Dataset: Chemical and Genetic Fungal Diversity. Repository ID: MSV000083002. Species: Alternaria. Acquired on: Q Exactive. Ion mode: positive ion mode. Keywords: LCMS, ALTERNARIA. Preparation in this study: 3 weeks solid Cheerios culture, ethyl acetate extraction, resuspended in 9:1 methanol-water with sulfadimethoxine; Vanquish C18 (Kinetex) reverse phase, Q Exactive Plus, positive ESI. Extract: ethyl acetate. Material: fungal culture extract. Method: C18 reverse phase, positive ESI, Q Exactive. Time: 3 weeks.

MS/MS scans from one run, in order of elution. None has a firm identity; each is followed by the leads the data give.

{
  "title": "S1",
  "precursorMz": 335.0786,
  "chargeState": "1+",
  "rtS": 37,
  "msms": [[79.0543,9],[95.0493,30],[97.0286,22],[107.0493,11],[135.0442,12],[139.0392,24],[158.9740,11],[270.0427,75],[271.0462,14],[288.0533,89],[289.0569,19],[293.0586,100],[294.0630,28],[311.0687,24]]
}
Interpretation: Likely metal adduct ion.

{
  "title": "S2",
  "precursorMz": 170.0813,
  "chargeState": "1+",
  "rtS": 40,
  "msms": [[79.0543,12,"C6H7+ (C2H5NO3 lost)"],[89.0709,22],[97.0648,13,"C6H9O+ (C2H3NO2 lost)"],[110.0601,36,"C6H8NO+ (C2H4O2 lost)"],[123.0440,13,"C7H7O2+ (CH5NO lost)"],[124.0757,21,"C7H10NO+ (CH2O2 lost)"],[125.0598,16,"C7H9O2+ (CH3NO lost)"],[128.9508,19],[133.0760,47],[146.9614,24],[151.0860,23],[152.0704,35,"C8H10NO2+ (H2O lost)"],[153.0547,12,"C8H9O3+ (NH3 lost)"],[170.0803,100,"C8H12NO3+ precursor"]]
}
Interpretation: Ion formula C8H12NO3+; adduct and structure open.

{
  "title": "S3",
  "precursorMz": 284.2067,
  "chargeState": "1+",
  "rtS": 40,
  "msms": [[57.0702,78,"C4H9+"],[69.0700,58,"C5H9+"],[71.0856,56,"C5H11+"],[81.0701,39,"C6H9+"],[83.0856,50,"C6H11+"],[85.1012,36,"C6H13+"],[89.0598,62,"C4H9O2+"],[95.0856,49,"C7H11+"],[97.1013,46,"C7H13+"],[121.1014,34,"C9H13+"],[133.0860,48,"C6H13O3+"],[135.1171,34,"C10H15+"],[149.1324,34,"C11H17+"],[239.1492,100,"C10H23O6+ (C2H7N lost)"]]
}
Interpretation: Likely formula C12H26O6 ([M+NH4]+, ion C12H30NO6+).
Ranked candidates for C12H26O6 [M+NH4]+: 3,6,9,12,15-Pentaoxaheptadecan-1-ol, CCOCCOCCOCCOCCOCCO (0.10); not listed (0.90)

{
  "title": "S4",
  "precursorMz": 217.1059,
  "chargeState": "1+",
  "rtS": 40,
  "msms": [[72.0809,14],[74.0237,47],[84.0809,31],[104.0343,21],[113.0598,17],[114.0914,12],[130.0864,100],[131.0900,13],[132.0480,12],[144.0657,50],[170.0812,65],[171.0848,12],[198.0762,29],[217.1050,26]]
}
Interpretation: Fragments with one fitting formula: 170.0812 C8H12NO3+, 144.0657 C6H10NO3+, 114.0914 C6H12NO+, 113.0598 C6H9O2+, 84.0809 C5H10N+, 72.0809 C4H10N+.

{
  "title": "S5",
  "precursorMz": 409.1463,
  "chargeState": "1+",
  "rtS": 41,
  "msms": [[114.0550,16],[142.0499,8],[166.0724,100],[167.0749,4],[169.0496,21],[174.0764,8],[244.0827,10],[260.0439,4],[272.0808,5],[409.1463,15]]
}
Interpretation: Fragments with one fitting formula: 174.0764 C7H12NO4+, 169.0496 C8H9O4+, 166.0724 C6H8N5O+, 142.0499 C6H8NO3+, 114.0550 C5H8NO2+. Tentative formulas, best first: C16H21N6O7+, score 0.43.

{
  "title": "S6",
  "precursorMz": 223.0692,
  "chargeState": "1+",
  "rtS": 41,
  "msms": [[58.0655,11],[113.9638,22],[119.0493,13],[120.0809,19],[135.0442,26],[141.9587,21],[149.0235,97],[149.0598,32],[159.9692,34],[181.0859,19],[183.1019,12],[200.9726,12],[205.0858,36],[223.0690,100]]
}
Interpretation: Ion formula C8H12N2NaO4+; adduct and structure open. This ion alone may not settle the call.

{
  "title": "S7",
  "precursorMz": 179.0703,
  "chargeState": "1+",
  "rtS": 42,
  "msms": [[56.9651,23],[57.0702,19],[95.0492,36,"C6H7O+ (C4H4O2 lost)"],[105.0700,35,"C8H9+ (C2H2O3 lost)"],[107.0492,35,"C7H7O+ (C3H4O2 lost)"],[119.0493,42,"C8H7O+ (C2H4O2 lost)"],[120.0445,64],[133.0650,63,"C9H9O+ (CH2O2 lost)"],[135.0442,86,"C8H7O2+ (C2H4O lost)"],[137.0599,21,"C8H9O2+ (C2H2O lost)"],[138.0551,52],[149.0598,43,"C9H9O2+ (CH2O lost)"],[161.0598,85,"C10H9O2+ (H2O lost)"],[179.0703,100,"C10H11O3+ precursor"]]
}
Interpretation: Likely formula C10H10O3 ([M+H]+, ion C10H11O3+).
Ranked candidates for C10H10O3 [M+H]+: 3-methyl-3,4-dihydro-1H-isochromene-5,8-dione, CC1CC2=C(CO1)C(=O)C=CC2=O (0.11); not listed (0.89)

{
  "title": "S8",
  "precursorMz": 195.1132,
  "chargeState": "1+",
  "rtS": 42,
  "msms": [[70.0653,27,"C4H8N+"],[89.0598,9],[112.0758,8,"C6H10NO+ (C4H5NO lost)"],[113.9638,18],[122.0965,10,"C8H12N+ (C2H3NO2 lost)"],[131.9744,12],[135.0442,43,"C8H7O2+ (C2H8N2 lost)"],[140.0343,8],[150.0915,18,"C9H12NO+ (CH3NO lost)"],[154.0864,8,"C8H12NO2+ (C2H3N lost)"],[165.0885,17],[177.0544,10],[178.0863,69,"C10H12NO2+ (NH3 lost)"],[195.1132,100,"C10H15N2O2+ precursor"]]
}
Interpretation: Tentative composition C10H15N2O2+.
Ranked candidates for C10H14N2O2 [M+H]+: O=C1C2CCCN2C(=O)C2CCCN12 (0.22); C=CCC1NC(=O)C2CCCN2C1=O (0.05); not listed (0.73)
